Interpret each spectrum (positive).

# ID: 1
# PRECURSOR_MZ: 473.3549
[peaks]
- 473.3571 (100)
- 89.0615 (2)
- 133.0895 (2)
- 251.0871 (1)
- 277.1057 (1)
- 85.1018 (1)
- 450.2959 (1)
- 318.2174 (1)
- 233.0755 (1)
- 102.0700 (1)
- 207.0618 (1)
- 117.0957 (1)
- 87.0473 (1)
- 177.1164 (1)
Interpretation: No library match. No confident formula. Low-mass fragments fit 89.0615 C4H9O2+, 85.1018 C6H13+. Possible markers: 89.0615 (polyethylene glycol unit). Elutes at 7.4 min.

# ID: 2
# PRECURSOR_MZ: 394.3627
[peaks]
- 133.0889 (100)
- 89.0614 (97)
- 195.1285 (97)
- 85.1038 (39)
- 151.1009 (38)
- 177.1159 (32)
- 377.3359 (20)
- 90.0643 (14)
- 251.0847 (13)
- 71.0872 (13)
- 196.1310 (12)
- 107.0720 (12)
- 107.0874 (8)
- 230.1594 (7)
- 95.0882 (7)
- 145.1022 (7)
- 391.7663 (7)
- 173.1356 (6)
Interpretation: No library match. No confident formula. Neutral losses: NH3 to 377.3359. Low-mass fragments fit 107.0874 C8H11+, 89.0614 C4H9O2+, 71.0872 C5H11+. Possible markers: 89.0614 (polyethylene glycol unit). Elutes at 7.6 min.

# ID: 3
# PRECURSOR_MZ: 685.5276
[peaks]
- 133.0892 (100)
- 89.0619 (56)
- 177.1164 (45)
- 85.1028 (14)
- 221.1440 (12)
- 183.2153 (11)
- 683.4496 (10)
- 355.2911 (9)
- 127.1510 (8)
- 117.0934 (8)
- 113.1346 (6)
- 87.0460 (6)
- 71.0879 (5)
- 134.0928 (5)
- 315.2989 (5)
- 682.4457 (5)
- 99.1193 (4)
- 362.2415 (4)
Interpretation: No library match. No confident formula. Low-mass fragments fit 113.1346 C8H17+, 87.0460 C4H7O2+, 85.1028 C6H13+. Elutes at 7.3 min.

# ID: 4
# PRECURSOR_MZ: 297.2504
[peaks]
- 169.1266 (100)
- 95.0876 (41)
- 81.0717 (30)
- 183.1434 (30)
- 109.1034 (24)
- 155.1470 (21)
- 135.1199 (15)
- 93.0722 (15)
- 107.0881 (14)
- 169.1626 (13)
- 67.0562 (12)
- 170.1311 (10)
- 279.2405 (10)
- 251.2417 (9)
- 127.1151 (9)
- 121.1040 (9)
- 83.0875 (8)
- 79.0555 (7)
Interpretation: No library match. No confident formula. Low-mass fragments fit 83.0875 C6H11+, 81.0717 C6H9+, 79.0555 C6H7+, 67.0562 C5H7+. Elutes at 7.1 min.

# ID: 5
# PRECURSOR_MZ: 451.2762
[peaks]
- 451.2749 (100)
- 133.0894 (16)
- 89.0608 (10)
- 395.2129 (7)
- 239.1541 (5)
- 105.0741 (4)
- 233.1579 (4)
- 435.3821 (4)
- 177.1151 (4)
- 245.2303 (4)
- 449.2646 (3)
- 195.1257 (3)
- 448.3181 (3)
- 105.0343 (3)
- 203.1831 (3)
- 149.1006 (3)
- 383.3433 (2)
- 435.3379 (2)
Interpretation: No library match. No confident formula. Neutral losses: C4H8 to 395.2129. Low-mass fragments fit 89.0608 C4H9O2+. Possible markers: 89.0608 (polyethylene glycol unit). Elutes at 7.9 min.

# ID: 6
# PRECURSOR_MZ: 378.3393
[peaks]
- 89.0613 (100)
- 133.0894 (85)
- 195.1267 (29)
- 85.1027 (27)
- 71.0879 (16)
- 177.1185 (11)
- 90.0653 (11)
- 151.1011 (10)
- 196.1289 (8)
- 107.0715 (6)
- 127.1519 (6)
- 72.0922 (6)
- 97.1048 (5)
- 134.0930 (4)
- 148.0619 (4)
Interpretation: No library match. No confident formula. Low-mass fragments fit 89.0613 C4H9O2+, 85.1027 C6H13+. Possible markers: 89.0613 (polyethylene glycol unit). Elutes at 7.6 min.

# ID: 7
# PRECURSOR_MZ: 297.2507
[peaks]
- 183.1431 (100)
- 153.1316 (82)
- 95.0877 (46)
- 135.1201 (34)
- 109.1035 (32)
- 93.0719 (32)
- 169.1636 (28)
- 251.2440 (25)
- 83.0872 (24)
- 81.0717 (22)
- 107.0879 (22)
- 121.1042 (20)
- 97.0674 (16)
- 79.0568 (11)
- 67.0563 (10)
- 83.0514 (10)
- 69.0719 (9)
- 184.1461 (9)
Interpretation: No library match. No confident formula. Neutral losses: CH2O2 to 251.2440. Low-mass fragments fit 93.0719 C7H9+, 83.0872 C6H11+, 81.0717 C6H9+, 69.0719 C5H9+, 67.0563 C5H7+. Elutes at 7.1 min.

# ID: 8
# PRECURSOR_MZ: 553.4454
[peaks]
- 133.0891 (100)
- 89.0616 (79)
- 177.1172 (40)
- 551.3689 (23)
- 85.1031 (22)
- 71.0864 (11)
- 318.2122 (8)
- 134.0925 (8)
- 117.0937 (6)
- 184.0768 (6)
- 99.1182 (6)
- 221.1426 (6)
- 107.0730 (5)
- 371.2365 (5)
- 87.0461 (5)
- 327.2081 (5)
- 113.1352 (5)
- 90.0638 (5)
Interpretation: Ion formula probably C28H61N2O8+. This ion alone may not settle the call. Elutes at 7.3 min.
Peaks:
- m/z 71.0864 C5H11+
- m/z 85.1031 C6H13+
- m/z 99.1182 C7H15+
- m/z 184.0768 C12H10NO+
- m/z 371.2365 C15H35N2O8+ loss of C13H26

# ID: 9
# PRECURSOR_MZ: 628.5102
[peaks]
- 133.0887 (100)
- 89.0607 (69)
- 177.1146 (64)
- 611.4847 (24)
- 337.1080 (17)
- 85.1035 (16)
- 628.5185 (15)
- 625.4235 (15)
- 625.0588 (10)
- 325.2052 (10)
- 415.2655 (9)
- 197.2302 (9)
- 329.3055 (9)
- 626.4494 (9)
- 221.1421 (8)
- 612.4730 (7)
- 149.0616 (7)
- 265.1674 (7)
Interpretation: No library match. No confident formula. Neutral losses: NH3 to 611.4847. Low-mass fragments fit 89.0607 C4H9O2+. Possible markers: 89.0607 (polyethylene glycol unit). Elutes at 8.1 min.

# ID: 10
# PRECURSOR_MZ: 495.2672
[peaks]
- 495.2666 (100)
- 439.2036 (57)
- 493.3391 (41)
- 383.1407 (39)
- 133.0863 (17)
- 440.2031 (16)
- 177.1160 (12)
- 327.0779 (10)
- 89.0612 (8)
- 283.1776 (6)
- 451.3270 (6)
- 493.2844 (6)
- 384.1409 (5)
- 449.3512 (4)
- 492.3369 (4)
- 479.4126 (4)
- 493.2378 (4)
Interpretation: [M+H]+ of C30H39O4P; best candidate, uncertain: tris(4-tert-butylphenyl) phosphate, CC(C)(C)c1ccc(OP(=O)(Oc2ccc(C(C)(C)C)cc2)Oc2ccc(C(C)(C)C)cc2)cc1. Elutes at 8.0 min.

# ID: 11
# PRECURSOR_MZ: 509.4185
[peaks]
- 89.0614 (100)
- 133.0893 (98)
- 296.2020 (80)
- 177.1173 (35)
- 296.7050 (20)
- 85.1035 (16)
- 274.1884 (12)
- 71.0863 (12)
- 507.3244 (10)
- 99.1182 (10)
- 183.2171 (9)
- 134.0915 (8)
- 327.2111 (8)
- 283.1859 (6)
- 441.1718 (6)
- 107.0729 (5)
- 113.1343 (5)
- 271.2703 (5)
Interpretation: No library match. No confident formula. Low-mass fragments fit 113.1343 C8H17+, 99.1182 C7H15+, 89.0614 C4H9O2+, 71.0863 C5H11+. Possible markers: 89.0614 (polyethylene glycol unit). Elutes at 7.5 min.

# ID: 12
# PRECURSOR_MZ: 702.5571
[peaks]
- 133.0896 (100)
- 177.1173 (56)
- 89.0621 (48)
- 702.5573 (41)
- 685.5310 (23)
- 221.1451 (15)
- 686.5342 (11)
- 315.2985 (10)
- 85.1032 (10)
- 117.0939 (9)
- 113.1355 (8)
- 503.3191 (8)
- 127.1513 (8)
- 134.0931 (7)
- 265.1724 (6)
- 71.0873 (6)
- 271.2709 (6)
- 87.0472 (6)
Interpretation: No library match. No confident formula. Neutral losses: NH3 to 685.5310. Low-mass fragments fit 85.1032 C6H13+, 71.0873 C5H11+. Elutes at 7.3 min.

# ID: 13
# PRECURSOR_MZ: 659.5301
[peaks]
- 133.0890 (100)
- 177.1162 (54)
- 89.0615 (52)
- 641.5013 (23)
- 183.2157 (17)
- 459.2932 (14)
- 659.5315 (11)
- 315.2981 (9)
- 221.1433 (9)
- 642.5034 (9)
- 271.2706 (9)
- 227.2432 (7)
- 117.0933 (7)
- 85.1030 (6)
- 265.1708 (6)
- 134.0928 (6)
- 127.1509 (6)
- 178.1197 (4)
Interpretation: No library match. No confident formula. Low-mass fragments fit 89.0615 C4H9O2+, 85.1030 C6H13+. Possible markers: 89.0615 (polyethylene glycol unit). Elutes at 7.6 min.

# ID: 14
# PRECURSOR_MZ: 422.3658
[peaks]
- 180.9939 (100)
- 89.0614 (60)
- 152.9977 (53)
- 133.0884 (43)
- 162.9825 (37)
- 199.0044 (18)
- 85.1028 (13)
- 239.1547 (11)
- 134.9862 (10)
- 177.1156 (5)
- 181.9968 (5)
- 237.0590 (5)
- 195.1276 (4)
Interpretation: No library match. No confident formula. Low-mass fragments fit 89.0614 C4H9O2+, 85.1028 C6H13+. Possible markers: 89.0614 (polyethylene glycol unit). Elutes at 7.7 min.

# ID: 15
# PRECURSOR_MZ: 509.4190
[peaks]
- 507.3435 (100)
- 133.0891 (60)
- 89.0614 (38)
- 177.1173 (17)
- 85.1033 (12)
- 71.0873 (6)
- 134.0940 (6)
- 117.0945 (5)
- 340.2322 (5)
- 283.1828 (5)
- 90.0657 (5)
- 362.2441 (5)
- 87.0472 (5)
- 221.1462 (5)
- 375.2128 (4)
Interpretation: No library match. No confident formula. Low-mass fragments fit 89.0614 C4H9O2+, 71.0873 C5H11+. Possible markers: 89.0614 (polyethylene glycol unit). Elutes at 7.3 min.

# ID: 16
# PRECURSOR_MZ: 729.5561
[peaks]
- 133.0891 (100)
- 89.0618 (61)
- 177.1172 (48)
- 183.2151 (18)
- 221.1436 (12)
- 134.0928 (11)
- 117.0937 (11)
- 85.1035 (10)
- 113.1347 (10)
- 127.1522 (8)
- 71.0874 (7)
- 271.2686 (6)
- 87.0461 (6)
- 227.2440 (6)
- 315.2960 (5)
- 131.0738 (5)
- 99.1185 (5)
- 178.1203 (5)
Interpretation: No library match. No confident formula. Low-mass fragments fit 99.1185 C7H15+, 89.0618 C4H9O2+, 87.0461 C4H7O2+, 71.0874 C5H11+. Possible markers: 89.0618 (polyethylene glycol unit). Elutes at 7.4 min.

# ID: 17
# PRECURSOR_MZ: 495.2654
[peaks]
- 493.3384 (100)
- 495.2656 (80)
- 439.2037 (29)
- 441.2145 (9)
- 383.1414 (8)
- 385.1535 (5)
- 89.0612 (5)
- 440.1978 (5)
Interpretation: Ion formula probably C30H40O4P+. This scan alone may not settle the call. Elutes at 8.1 min.

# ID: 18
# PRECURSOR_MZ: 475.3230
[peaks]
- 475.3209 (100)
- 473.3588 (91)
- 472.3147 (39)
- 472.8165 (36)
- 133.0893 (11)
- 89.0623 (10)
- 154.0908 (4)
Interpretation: Ion formula probably C27H43N2O5+. This spectrum alone may not be enough to confirm it. Some main peaks are unassigned, so the spectrum may be mixed. Elutes at 7.3 min.

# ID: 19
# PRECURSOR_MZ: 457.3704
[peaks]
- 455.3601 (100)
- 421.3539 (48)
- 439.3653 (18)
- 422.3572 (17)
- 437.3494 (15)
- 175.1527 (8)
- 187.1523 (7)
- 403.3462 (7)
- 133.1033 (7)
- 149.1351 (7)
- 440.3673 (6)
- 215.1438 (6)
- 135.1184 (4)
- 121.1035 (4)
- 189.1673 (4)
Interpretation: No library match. Ranked ion formulas (unconfirmed): C27H53O3S+ 0.21. Elutes at 8.1 min.

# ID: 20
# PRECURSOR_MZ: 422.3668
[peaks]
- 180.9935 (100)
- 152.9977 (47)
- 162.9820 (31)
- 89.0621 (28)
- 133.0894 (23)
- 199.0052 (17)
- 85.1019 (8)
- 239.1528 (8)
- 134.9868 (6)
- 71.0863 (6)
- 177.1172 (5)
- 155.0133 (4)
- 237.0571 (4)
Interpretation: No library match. No confident formula. Low-mass fragments fit 85.1019 C6H13+, 71.0863 C5H11+. Elutes at 7.7 min.

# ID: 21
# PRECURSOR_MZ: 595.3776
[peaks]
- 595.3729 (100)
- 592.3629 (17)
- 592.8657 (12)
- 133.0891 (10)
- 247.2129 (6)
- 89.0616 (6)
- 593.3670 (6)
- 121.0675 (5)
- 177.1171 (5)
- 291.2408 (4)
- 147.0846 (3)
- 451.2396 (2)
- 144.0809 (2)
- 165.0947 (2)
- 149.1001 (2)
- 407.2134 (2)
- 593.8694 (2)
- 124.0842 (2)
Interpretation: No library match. No confident formula. Low-mass fragments fit 89.0616 C4H9O2+. Possible markers: 89.0616 (polyethylene glycol unit). Elutes at 7.0 min.

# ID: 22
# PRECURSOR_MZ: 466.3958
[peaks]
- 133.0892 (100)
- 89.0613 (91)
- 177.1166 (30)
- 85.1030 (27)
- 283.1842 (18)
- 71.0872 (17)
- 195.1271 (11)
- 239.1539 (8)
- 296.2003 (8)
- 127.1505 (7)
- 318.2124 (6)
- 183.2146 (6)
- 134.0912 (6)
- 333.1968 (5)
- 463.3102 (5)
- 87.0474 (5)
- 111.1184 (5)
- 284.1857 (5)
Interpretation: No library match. No confident formula. Low-mass fragments fit 89.0613 C4H9O2+, 85.1030 C6H13+, 71.0872 C5H11+. Possible markers: 89.0613 (polyethylene glycol unit). Elutes at 7.4 min.

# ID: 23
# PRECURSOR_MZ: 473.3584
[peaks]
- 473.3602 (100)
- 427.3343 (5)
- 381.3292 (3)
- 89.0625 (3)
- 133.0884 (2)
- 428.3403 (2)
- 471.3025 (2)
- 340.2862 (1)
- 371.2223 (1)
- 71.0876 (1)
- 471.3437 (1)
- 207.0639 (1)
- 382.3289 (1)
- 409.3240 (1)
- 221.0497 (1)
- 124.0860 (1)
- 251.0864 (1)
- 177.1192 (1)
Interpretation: Ion formula probably C30H49O4+. This scan alone may not settle the call. Elutes at 7.2 min.

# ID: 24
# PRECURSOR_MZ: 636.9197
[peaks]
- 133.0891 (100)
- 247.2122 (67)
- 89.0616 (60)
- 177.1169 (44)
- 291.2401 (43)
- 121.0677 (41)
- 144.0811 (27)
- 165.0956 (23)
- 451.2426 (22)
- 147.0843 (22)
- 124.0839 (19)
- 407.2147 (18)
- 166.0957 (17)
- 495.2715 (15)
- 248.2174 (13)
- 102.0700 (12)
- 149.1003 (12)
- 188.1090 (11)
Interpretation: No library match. No confident formula. Low-mass fragments fit 89.0616 C4H9O2+. Possible markers: 89.0616 (polyethylene glycol unit). Elutes at 7.0 min.

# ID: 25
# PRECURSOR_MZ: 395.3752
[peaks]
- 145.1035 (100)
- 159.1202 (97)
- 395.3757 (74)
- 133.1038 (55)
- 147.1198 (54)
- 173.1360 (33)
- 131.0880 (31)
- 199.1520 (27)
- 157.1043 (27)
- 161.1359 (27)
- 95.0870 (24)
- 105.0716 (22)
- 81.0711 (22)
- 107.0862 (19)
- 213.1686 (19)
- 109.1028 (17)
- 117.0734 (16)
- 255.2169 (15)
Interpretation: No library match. No confident formula. Low-mass fragments fit 109.1028 C8H13+, 107.0862 C8H11+, 95.0870 C7H11+, 81.0711 C6H9+. Elutes at 7.8 min.

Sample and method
Species: Homo sapiens
Acquired on: maXis
Preparation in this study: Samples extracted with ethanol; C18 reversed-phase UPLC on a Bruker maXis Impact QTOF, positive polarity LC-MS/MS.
Material: oral cavity swab
Method: C18 RP-UPLC maXis Impact positive mode
Clinical group: healthy late preterm infant
Tags: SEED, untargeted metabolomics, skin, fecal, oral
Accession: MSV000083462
